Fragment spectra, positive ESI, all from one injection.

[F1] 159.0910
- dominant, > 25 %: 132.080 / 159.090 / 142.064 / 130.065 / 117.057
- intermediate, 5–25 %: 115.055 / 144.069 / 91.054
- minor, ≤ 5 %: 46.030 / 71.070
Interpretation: Ion C10H11N2+, likely [M+H]+ of C10H10N2; structure open.
Peak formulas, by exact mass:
  159.090 = precursor
  142.064 = C10H8N+ (loss of NH3)
  132.080 = C9H10N+ (loss of HCN)
  130.065 = C9H8N+ (loss of CH3N)
  115.055 = C9H7+ (loss of CH4N2)
  91.054 = C7H7+ (loss of C3H4N2)
Candidates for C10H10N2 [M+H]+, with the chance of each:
  1,2,3,4-tetrahydropyrrolo[2,3-b]indole, c1ccc2c3c([nH]c2c1)NCC3 0.15
  other 0.85

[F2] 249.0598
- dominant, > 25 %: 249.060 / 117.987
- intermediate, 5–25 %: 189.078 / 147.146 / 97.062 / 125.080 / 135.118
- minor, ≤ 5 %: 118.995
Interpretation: Ranked ion formulas (unconfirmed): C10H9N4O4+ 0.11; C10H17O3S2+ 0.09.

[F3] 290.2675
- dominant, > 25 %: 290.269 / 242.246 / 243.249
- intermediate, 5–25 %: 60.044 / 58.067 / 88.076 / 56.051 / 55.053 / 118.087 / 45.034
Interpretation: The ion is C16H36NO3+. This scan alone may not settle the call.
Peak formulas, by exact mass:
  290.269 = precursor
  242.246 = C15H32NO+ (loss of CH4O2)
  118.087 = C5H12NO2+
  88.076 = C4H10NO+
  60.044 = C2H6NO+
  58.067 = C3H8N+
  56.051 = C3H6N+
  55.053 = C4H7+
  45.034 = C2H5O+
Candidates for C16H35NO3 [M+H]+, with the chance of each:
  N,N-bis(2-hydroxyethyl)dodecan-1-amine oxide, CCCCCCCCCCCC[N+]([O-])(CCO)CCO 0.46
  other 0.54

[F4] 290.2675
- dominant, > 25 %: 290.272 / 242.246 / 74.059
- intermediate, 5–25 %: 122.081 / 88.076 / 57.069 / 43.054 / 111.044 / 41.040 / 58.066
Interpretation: Tentatively N,N-bis(2-hydroxyethyl)dodecan-1-amine oxide, CCCCCCCCCCCC[N+]([O-])(CCO)CCO or a related isomer (C16H35NO3, [M+H]+). Class: Organonitrogen compounds.
Peak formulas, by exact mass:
  290.272 = precursor
  242.246 = C15H32NO+ (loss of CH4O2)
  122.081 = C4H12NO3+
  88.076 = C4H10NO+
  74.059 = C3H8NO+
  58.066 = C3H8N+
  57.069 = C4H9+
  43.054 = C3H7+
  41.040 = C3H5+
Candidates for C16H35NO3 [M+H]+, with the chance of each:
  N,N-bis(2-hydroxyethyl)dodecan-1-amine oxide, CCCCCCCCCCCC[N+]([O-])(CCO)CCO 0.62
  other 0.38

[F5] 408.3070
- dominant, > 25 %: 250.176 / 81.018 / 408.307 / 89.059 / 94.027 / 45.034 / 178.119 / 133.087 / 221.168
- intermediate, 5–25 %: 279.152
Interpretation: Small ions: 89.059 C4H9O2+, 45.034 C2H5O+. Commonly read as 89.059 (polyethylene glycol unit), though other structures fit.

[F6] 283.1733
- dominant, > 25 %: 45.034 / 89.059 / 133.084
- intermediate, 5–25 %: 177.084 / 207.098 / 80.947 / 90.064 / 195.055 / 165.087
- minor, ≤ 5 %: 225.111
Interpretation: Tentatively Hexaethylene glycol, OCCOCCOCCOCCOCCOCCO (C12H26O7, [M+H]+). This ion alone may not settle the call.
Peak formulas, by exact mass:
  89.059 = C4H9O2+
  45.034 = C2H5O+

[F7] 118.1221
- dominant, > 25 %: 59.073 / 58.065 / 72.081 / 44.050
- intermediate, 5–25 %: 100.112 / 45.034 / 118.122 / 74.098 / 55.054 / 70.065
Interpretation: [M+H]+ of C6H15NO, probably N,N-Diethylethanolamine, CCN(CC)CCO. Class: Organonitrogen compounds.
Peak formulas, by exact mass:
  118.122 = precursor
  100.112 = C6H14N+ (loss of H2O)
  74.098 = C4H12N+ (loss of C2H4O)
  72.081 = C4H10N+ (loss of C2H6O)
  70.065 = C4H8N+ (loss of C2H8O)
  58.065 = C3H8N+ (loss of C3H8O)
  55.054 = C4H7+ (loss of C2H9NO)
  45.034 = C2H5O+ (loss of C4H11N)
  44.050 = C2H6N+ (loss of C4H10O)
Candidates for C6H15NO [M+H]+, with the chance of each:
  N,N-Diethylethanolamine, CCN(CC)CCO 0.80
  other 0.20

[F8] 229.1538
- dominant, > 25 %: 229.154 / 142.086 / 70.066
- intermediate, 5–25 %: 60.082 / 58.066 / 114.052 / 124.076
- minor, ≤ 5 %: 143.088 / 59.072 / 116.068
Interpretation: Tentatively Tmap, CC(C(=O)N1CCCC1C(=O)[O-])[N+](C)(C)C (C11H21N2O3, [M]+). Class: Carboxylic acids and derivatives.
Peak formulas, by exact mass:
  229.154 = precursor
  142.086 = C7H12NO2+ (loss of C4H9NO)
  124.076 = C7H10NO+
  70.066 = C4H8N+
  60.082 = C3H10N+
  58.066 = C3H8N+
Candidates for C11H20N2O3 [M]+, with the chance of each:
  Tmap, CC(C(=O)N1CCCC1C(=O)[O-])[N+](C)(C)C 0.70
  other 0.30

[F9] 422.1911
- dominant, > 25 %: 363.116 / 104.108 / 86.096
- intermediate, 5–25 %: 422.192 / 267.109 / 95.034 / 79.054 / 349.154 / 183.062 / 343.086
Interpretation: Tentatively the lipid LPC 8:0;O (C16H34NO8P, [M+Na]+). This scan alone may not settle the call.
Peak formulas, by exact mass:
  422.192 = precursor
  363.116 = C13H25NaO8P+ (loss of C3H9N)
  183.062 = C7H12NaO4+
  104.108 = C5H14NO+
  95.034 = C2H7O4+
  86.096 = C5H12N+
  79.054 = C6H7+

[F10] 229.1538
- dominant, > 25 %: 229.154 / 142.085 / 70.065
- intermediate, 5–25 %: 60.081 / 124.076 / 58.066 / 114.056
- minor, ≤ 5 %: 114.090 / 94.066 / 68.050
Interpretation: Tentatively Tmap, CC(C(=O)N1CCCC1C(=O)[O-])[N+](C)(C)C (C11H21N2O3, [M]+). Class: Carboxylic acids and derivatives.
Peak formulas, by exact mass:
  229.154 = precursor
  142.085 = C7H12NO2+ (loss of C4H9NO)
  124.076 = C7H10NO+
  114.090 = C6H12NO+
  114.056 = C5H8NO2+
  94.066 = C6H8N+
  70.065 = C4H8N+
  60.081 = C3H10N+
  58.066 = C3H8N+
Candidates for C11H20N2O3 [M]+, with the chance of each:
  Tmap, CC(C(=O)N1CCCC1C(=O)[O-])[N+](C)(C)C 0.70
  other 0.30

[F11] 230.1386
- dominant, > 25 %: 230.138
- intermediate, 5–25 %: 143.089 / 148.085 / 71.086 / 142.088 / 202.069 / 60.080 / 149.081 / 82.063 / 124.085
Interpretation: Tentative composition C12H16N5+. The call may need more than this one scan.
Peak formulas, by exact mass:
  230.138 = precursor
  149.081 = C7H9N4+ (loss of C5H7N)
  148.085 = C8H10N3+ (loss of C4H6N2)
  124.085 = C6H10N3+
  82.063 = C5H8N+
  71.086 = C5H11+
  60.080 = C3H10N+

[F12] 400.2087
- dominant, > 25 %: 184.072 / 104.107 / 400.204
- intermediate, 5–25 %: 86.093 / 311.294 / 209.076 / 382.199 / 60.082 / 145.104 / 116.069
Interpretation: Tentatively the lipid LPC 8:0;O (C16H34NO8P, [M+H]+).
Peak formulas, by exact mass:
  382.199 = C16H33NO7P+ (loss of H2O)
  184.072 = C5H15NO4P+
  116.069 = C5H10NO2+
  104.107 = C5H14NO+
  60.082 = C3H10N+

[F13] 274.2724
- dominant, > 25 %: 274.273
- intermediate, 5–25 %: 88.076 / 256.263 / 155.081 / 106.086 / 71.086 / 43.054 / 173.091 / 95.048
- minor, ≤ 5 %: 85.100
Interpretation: The ion is C16H36NO2+.
Peak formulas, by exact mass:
  274.273 = precursor
  256.263 = C16H34NO+ (loss of H2O)
  106.086 = C4H12NO2+
  88.076 = C4H10NO+
  85.100 = C6H13+
  71.086 = C5H11+
  43.054 = C3H7+
Candidates, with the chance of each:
  Palmitic acid, CCCCCCCCCCCCCCCC(=O)O as [M+NH4]+ 0.30
  Lauryldiethanolamine, CCCCCCCCCCCCN(CCO)CCO as [M+H]+ 0.20
  other 0.50

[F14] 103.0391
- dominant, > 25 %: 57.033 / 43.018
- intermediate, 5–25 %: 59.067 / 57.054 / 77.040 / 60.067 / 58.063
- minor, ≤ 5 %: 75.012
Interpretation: Mass differences fit CH2O2 to 57.033, C2H4O2 to 43.018. Ranked ion formulas (unconfirmed): C4H7O3+ 0.54. Assuming C4H7O3+: fragments: 57.033 C3H5O+, 43.018 C2H3O+.

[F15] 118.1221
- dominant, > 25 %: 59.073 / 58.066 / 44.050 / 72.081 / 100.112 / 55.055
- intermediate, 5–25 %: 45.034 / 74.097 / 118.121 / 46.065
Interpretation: [M+H]+ of C6H15NO, probably N,N-Diethylethanolamine, CCN(CC)CCO. Class: Organonitrogen compounds.
Peak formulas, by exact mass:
  118.121 = precursor
  100.112 = C6H14N+ (loss of H2O)
  74.097 = C4H12N+ (loss of C2H4O)
  72.081 = C4H10N+ (loss of C2H6O)
  58.066 = C3H8N+ (loss of C3H8O)
  55.055 = C4H7+ (loss of C2H9NO)
  46.065 = C2H8N+ (loss of C4H8O)
  45.034 = C2H5O+ (loss of C4H11N)
  44.050 = C2H6N+ (loss of C4H10O)
Candidates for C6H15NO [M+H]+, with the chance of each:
  N,N-Diethylethanolamine, CCN(CC)CCO 0.80
  other 0.20

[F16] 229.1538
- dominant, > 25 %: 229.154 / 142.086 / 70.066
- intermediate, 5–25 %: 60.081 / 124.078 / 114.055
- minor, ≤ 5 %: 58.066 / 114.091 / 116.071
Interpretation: [M]+ of C11H21N2O3, probably Tmap, CC(C(=O)N1CCCC1C(=O)[O-])[N+](C)(C)C. Class: Carboxylic acids and derivatives.
Peak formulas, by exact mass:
  229.154 = precursor
  142.086 = C7H12NO2+ (loss of C4H9NO)
  114.091 = C6H12NO+
  114.055 = C5H8NO2+
  70.066 = C4H8N+ pyrrolinium (proline/pyrrolidine immonium)
  60.081 = C3H10N+ protonated trimethylamine
  58.066 = C3H8N+
Candidates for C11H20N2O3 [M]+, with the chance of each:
  Tmap, CC(C(=O)N1CCCC1C(=O)[O-])[N+](C)(C)C 0.70
  other 0.30

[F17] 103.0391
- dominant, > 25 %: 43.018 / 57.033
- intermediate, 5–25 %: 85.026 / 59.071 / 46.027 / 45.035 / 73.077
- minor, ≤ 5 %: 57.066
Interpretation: Tentatively Acetoacetic acid, CC(=O)CC(=O)O (C4H6O3, [M+H]+).
Peak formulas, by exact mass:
  57.033 = C3H5O+ (loss of CH2O2)
  45.035 = C2H5O+ (loss of C2H2O2)
  43.018 = C2H3O+ (loss of C2H4O2)
Candidates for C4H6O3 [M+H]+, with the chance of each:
  Acetoacetic acid, CC(=O)CC(=O)O 0.59
  other 0.41

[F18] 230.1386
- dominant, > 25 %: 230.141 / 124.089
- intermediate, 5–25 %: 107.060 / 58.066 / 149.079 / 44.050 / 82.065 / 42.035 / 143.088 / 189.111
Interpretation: Tentative composition C12H16N5+. The call may need more than this one scan.
Peak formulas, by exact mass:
  230.141 = precursor
  189.111 = C10H13N4+ (loss of C2H3N)
  107.060 = C6H7N2+
  82.065 = C5H8N+
  58.066 = C3H8N+
  44.050 = C2H6N+
  42.035 = C2H4N+

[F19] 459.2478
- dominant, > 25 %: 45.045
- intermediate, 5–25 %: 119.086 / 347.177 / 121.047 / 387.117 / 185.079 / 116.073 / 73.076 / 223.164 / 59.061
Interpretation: Small ions: 119.086 C9H11+, 73.076 C3H9N2+, 59.061 C2H7N2+.

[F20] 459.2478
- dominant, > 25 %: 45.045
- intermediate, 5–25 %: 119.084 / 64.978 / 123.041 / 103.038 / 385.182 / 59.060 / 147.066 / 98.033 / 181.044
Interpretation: Small ions: 103.038 C4H7O3+, 59.060 C2H7N2+.

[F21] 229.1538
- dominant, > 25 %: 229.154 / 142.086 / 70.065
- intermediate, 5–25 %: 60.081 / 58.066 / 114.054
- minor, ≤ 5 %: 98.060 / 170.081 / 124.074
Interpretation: [M]+ of C11H21N2O3, probably Tmap, CC(C(=O)N1CCCC1C(=O)[O-])[N+](C)(C)C. Class: Carboxylic acids and derivatives.
Peak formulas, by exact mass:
  229.154 = precursor
  142.086 = C7H12NO2+ (loss of C4H9NO)
  114.054 = C5H8NO2+
  98.060 = C5H8NO+
  70.065 = C4H8N+ pyrrolinium (proline/pyrrolidine immonium)
  60.081 = C3H10N+ protonated trimethylamine
  58.066 = C3H8N+
Candidates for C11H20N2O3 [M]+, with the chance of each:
  Tmap, CC(C(=O)N1CCCC1C(=O)[O-])[N+](C)(C)C 0.70
  other 0.30

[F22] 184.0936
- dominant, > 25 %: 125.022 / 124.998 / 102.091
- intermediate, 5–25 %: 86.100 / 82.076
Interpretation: Tentative composition C7H15NNaO3+. The call may need more than this one scan.
Peak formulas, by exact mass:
  125.022 = C4H6NaO3+ (loss of C3H9N)
  102.091 = C5H12NO+ (loss of C2H3NaO2)
Candidates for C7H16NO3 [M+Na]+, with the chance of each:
  Carnitine, C[N+](C)(C)CC(O)CC(=O)O 0.21
  other 0.79

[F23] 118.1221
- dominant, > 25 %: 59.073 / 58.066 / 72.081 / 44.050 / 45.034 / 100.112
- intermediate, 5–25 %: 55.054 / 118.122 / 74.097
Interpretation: [M+H]+ of C6H15NO, probably N,N-Diethylethanolamine, CCN(CC)CCO. Class: Organonitrogen compounds.
Peak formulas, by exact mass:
  118.122 = precursor
  100.112 = C6H14N+ (loss of H2O)
  74.097 = C4H12N+ (loss of C2H4O)
  72.081 = C4H10N+ (loss of C2H6O)
  58.066 = C3H8N+ (loss of C3H8O)
  55.054 = C4H7+ (loss of C2H9NO)
  45.034 = C2H5O+ (loss of C4H11N)
  44.050 = C2H6N+ (loss of C4H10O)
Candidates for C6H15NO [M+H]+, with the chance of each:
  N,N-Diethylethanolamine, CCN(CC)CCO 0.80
  other 0.20

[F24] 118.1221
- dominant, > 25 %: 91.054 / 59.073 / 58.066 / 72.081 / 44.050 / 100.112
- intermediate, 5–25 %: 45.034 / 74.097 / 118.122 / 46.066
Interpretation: [M+H]+ of C6H15NO, probably N,N-Diethylethanolamine, CCN(CC)CCO. Class: Organonitrogen compounds.
Peak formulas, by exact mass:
  118.122 = precursor
  100.112 = C6H14N+ (loss of H2O)
  74.097 = C4H12N+ (loss of C2H4O)
  72.081 = C4H10N+ (loss of C2H6O)
  58.066 = C3H8N+ (loss of C3H8O)
  46.066 = C2H8N+ (loss of C4H8O)
  45.034 = C2H5O+ (loss of C4H11N)
  44.050 = C2H6N+ (loss of C4H10O)
Candidates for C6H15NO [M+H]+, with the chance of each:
  N,N-Diethylethanolamine, CCN(CC)CCO 0.77
  other 0.23

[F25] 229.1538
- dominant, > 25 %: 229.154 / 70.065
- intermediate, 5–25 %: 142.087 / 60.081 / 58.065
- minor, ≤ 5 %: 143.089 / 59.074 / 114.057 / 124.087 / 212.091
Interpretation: Tentatively Tmap, CC(C(=O)N1CCCC1C(=O)[O-])[N+](C)(C)C (C11H21N2O3, [M]+). Class: Carboxylic acids and derivatives.
Peak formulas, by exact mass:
  229.154 = precursor
  142.087 = C7H12NO2+ (loss of C4H9NO)
  70.065 = C4H8N+
  60.081 = C3H10N+
  58.065 = C3H8N+
Candidates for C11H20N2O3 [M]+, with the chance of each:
  Tmap, CC(C(=O)N1CCCC1C(=O)[O-])[N+](C)(C)C 0.68
  other 0.32

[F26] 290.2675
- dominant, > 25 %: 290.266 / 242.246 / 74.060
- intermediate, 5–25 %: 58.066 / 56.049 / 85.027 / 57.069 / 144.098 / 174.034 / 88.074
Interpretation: Ion C16H36NO3+, likely [M+H]+ of C16H35NO3; structure open. Class: Organonitrogen compounds.
Peak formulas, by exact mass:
  290.266 = precursor
  242.246 = C15H32NO+ (loss of CH4O2)
  88.074 = C4H10NO+
  74.060 = C3H8NO+
  58.066 = C3H8N+
  57.069 = C4H9+
  56.049 = C3H6N+
Candidates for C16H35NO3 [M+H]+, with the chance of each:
  N,N-bis(2-hydroxyethyl)dodecan-1-amine oxide, CCCCCCCCCCCC[N+]([O-])(CCO)CCO 0.49
  other 0.51

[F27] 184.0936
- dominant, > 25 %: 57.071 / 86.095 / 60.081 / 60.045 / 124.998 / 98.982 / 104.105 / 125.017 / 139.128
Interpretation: Tentative composition C7H15NNaO3+. The call may need more than this one scan.
Peak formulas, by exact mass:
  86.095 = C5H12N+ (loss of C2H3NaO3)
  60.081 = C3H10N+
  60.045 = C2H6NO+
  57.071 = C4H9+
Candidates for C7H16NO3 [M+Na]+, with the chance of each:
  Carnitine, C[N+](C)(C)CC(O)CC(=O)O 0.25
  other 0.75

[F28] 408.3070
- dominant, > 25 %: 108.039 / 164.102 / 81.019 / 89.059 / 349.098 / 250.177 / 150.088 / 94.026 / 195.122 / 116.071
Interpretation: Small ions: 116.071 C5H10NO2+, 89.059 C4H9O2+. Commonly read as 89.059 (polyethylene glycol unit), though other structures fit.

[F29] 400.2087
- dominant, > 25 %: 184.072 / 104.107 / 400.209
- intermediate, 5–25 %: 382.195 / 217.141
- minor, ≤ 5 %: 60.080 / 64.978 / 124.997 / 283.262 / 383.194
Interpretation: Tentatively the lipid LPC 8:0;O (C16H34NO8P, [M+H]+).
Peak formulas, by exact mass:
  400.209 = precursor
  382.195 = C16H33NO7P+ (loss of H2O)
  217.141 = C11H21O4+
  184.072 = C5H15NO4P+
  104.107 = C5H14NO+
  60.080 = C3H10N+

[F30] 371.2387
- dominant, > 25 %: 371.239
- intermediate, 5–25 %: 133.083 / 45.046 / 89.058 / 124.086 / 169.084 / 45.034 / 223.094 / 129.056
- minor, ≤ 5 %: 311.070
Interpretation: Small ions: 45.034 C2H5O+.

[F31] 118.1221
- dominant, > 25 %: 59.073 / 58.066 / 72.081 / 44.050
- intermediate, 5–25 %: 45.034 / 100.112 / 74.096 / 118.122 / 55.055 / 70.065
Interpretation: [M+H]+ of C6H15NO, probably N,N-Diethylethanolamine, CCN(CC)CCO. Class: Organonitrogen compounds.
Peak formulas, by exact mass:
  118.122 = precursor
  100.112 = C6H14N+ (loss of H2O)
  74.096 = C4H12N+ (loss of C2H4O)
  72.081 = C4H10N+ (loss of C2H6O)
  70.065 = C4H8N+ (loss of C2H8O)
  58.066 = C3H8N+ (loss of C3H8O)
  55.055 = C4H7+ (loss of C2H9NO)
  45.034 = C2H5O+ (loss of C4H11N)
  44.050 = C2H6N+ (loss of C4H10O)
Candidates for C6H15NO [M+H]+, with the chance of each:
  N,N-Diethylethanolamine, CCN(CC)CCO 0.80
  other 0.20

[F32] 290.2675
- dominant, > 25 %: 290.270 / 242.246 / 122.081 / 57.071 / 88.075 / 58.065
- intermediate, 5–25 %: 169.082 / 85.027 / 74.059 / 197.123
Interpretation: Tentative composition C16H36NO3+.
Peak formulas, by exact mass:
  290.270 = precursor
  242.246 = C15H32NO+ (loss of CH4O2)
  122.081 = C4H12NO3+
  88.075 = C4H10NO+
  85.027 = C4H5O2+
  74.059 = C3H8NO+
  58.065 = C3H8N+
  57.071 = C4H9+

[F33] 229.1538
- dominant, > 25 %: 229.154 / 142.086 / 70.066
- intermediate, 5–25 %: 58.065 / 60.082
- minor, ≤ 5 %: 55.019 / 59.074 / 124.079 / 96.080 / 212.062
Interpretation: Tentatively Tmap, CC(C(=O)N1CCCC1C(=O)[O-])[N+](C)(C)C (C11H21N2O3, [M]+). Class: Carboxylic acids and derivatives.
Peak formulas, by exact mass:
  229.154 = precursor
  142.086 = C7H12NO2+ (loss of C4H9NO)
  96.080 = C6H10N+
  70.066 = C4H8N+
  60.082 = C3H10N+
  58.065 = C3H8N+
  55.019 = C3H3O+
Candidates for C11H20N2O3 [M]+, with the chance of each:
  Tmap, CC(C(=O)N1CCCC1C(=O)[O-])[N+](C)(C)C 0.69
  other 0.31

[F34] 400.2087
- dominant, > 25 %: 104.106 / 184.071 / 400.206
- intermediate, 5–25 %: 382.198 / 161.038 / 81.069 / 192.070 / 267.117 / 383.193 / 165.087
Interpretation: Tentatively the lipid LPC 8:0;O (C16H34NO8P, [M+H]+).
Peak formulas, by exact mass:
  400.206 = precursor
  382.198 = C16H33NO7P+ (loss of H2O)
  104.106 = C5H14NO+
  81.069 = C6H9+

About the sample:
Organism: Homo sapiens
Instrument: 6545 Q-TOF LC/MS
Study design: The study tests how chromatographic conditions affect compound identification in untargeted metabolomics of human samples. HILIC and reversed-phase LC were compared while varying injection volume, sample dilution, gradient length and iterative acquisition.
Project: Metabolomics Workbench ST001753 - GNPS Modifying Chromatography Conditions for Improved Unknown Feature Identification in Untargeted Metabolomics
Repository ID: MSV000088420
